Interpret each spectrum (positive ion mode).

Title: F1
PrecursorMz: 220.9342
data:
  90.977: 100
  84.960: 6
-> Likely inorganic or metal-containing ion. Retention time: 12.3 min. CE 60.

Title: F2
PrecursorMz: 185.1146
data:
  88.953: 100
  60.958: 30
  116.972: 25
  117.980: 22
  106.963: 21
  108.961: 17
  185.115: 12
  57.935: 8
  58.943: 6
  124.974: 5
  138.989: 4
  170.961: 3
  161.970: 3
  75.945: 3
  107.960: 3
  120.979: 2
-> Likely inorganic or metal-containing ion. The spectrum may be mixed. Retention time: 12.3 min. CE 60.

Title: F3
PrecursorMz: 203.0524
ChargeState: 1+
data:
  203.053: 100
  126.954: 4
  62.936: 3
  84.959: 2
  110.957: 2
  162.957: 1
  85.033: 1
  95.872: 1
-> Likely inorganic or metal-containing ion. This scan alone may not settle the call. Retention time: 12.3 min. CE 60.

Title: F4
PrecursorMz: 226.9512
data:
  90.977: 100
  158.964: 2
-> Reads as salt cluster ion (C3H3O6Na4+). Retention time: 12.3 min. CE 60.

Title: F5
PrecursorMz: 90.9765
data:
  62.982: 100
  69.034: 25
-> Likely inorganic or metal-containing ion. This scan alone may not settle the call. Retention time: 12.3 min. CE 60.

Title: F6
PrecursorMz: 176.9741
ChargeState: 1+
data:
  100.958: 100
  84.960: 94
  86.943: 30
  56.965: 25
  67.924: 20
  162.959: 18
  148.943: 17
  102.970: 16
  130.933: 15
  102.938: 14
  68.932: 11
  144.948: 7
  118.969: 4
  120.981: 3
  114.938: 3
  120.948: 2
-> Likely inorganic or metal-containing ion. Retention time: 12.3 min. CE 60.

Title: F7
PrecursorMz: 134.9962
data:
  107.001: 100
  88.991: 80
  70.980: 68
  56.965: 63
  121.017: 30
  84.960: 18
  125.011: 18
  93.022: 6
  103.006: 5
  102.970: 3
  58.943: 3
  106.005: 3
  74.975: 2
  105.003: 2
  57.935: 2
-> Reads as calcium adduct ion (CaC2H7O4+). The spectrum may be mixed. Retention time: 12.3 min. CE 60.

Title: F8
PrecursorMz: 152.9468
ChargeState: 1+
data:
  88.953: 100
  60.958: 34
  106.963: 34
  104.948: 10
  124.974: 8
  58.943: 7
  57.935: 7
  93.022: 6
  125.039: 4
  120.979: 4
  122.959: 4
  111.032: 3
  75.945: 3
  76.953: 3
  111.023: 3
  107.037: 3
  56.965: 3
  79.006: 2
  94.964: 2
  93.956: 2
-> Likely inorganic or metal-containing ion. The spectrum may be mixed. Retention time: 12.3 min. CE 60.

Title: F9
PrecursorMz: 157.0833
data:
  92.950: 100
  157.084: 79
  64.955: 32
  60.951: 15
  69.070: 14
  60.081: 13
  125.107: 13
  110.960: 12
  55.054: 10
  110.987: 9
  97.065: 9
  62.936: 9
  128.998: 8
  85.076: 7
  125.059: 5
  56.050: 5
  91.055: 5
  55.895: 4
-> Small ions: 85.076 C4H9N2+. No confident formula. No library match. Retention time: 12.3 min. CE 60.

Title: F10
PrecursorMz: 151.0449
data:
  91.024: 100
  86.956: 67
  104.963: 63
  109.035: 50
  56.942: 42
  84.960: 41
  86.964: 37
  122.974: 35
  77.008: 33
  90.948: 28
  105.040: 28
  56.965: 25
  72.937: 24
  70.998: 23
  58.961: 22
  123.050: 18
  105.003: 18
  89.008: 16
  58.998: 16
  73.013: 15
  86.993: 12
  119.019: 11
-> Precursor loses C2H2O to 109.035, C2H4O2 to 91.024. No confident formula. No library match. The spectrum may be mixed. Retention time: 12.3 min. CE 60.

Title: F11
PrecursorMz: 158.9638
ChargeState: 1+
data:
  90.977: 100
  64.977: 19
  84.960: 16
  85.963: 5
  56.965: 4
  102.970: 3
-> Likely inorganic or metal-containing ion. Retention time: 12.3 min. CE 60.

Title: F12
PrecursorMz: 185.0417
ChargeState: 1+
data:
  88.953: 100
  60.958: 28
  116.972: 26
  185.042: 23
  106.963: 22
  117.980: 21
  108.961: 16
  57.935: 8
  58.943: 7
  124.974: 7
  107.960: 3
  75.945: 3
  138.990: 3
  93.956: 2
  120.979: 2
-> Likely inorganic or metal-containing ion. The spectrum may be mixed. Retention time: 12.3 min. CE 60.

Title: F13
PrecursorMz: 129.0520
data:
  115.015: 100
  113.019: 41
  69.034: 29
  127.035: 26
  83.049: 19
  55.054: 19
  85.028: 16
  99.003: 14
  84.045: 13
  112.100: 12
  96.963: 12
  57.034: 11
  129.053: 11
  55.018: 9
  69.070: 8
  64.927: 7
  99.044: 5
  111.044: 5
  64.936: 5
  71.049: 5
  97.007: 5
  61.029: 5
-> Ion formula probably C4H10NaO3+. Some main peaks are unassigned, so the spectrum may be mixed. Retention time: 12.3 min. CE 60.

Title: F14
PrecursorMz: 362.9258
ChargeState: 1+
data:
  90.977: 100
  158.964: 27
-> Reads as salt cluster ion (C5H5O10Na6+). Retention time: 12.3 min. CE 60.

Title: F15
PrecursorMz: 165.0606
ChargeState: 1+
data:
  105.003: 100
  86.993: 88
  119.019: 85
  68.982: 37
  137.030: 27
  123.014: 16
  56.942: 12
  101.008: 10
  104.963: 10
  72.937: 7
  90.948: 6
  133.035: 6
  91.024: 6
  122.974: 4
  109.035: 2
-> Reads as magnesium adduct ion (MgC4H13O5+). Retention time: 12.3 min. CE 60.

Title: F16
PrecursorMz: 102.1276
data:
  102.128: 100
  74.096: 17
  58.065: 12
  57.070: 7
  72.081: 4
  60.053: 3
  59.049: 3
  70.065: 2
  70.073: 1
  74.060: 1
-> Tentatively Triethylamine, CCN(CC)CC (C6H15N, [M+H]+). Class: Organonitrogen compounds. Retention time: 12.3 min. CE 60.
Chance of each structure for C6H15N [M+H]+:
  Triethylamine, CCN(CC)CC 0.62
  other 0.38
Peak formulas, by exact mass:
  57.070 C4H9+ (loss of C2H7N)
  58.065 C3H8N+ (loss of C3H8)
  72.081 C4H10N+ (loss of C2H6)
  74.096 C4H12N+ (loss of C2H4)
  102.128 C6H16N+ (precursor)

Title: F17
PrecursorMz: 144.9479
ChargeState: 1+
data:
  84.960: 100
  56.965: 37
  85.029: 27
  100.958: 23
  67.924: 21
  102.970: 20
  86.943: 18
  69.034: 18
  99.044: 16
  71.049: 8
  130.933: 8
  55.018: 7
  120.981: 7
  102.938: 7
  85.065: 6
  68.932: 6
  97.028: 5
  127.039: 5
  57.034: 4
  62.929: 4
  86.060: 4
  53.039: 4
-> Likely inorganic or metal-containing ion. Retention time: 12.3 min. CE 60.

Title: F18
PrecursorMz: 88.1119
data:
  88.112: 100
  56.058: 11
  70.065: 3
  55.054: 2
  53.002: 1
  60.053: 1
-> Ion formula probably C5H14N+. Retention time: 12.3 min. CE 60.

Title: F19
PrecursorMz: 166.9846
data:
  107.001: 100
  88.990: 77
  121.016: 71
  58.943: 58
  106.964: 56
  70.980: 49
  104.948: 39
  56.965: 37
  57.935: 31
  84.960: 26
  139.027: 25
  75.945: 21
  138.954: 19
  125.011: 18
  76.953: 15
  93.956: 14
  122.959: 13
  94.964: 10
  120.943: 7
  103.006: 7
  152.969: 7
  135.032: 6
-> Likely inorganic or metal-containing ion. The spectrum may be mixed. Retention time: 12.3 min. CE 60.

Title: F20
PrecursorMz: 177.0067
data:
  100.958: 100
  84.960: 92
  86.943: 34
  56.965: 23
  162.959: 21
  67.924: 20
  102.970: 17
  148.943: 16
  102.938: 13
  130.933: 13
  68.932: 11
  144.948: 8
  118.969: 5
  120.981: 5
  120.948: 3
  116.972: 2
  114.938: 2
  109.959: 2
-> Likely inorganic or metal-containing ion. The spectrum may be mixed. Retention time: 12.3 min. CE 60.

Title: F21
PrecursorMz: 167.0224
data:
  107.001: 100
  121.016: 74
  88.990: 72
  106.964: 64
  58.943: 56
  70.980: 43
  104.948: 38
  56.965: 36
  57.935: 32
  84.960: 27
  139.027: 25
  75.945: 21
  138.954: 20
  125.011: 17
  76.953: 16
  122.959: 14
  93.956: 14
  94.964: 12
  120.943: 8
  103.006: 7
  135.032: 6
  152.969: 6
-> Likely inorganic or metal-containing ion. The spectrum may be mixed. Retention time: 12.3 min. CE 60.

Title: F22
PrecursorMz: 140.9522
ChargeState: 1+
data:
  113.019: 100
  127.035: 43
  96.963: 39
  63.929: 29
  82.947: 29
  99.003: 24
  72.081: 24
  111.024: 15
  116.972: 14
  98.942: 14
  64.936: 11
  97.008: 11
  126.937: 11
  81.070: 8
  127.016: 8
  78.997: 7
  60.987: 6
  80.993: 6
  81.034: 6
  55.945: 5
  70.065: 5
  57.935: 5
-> Precursor loses C2H2O to 98.942, CO2 to 96.963. No confident formula. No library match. Retention time: 12.3 min. CE 60.

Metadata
Mass spectrometer: Thermo Q Exactive Orbitrap
Sample: method: positive mode, data-dependent top5 MS2; run type: pooled QC; material: Plant; chromatography: Reversed phase; ACQUITY UPLC BEH C18 (100 x 2.1mm,1.7um)
Study: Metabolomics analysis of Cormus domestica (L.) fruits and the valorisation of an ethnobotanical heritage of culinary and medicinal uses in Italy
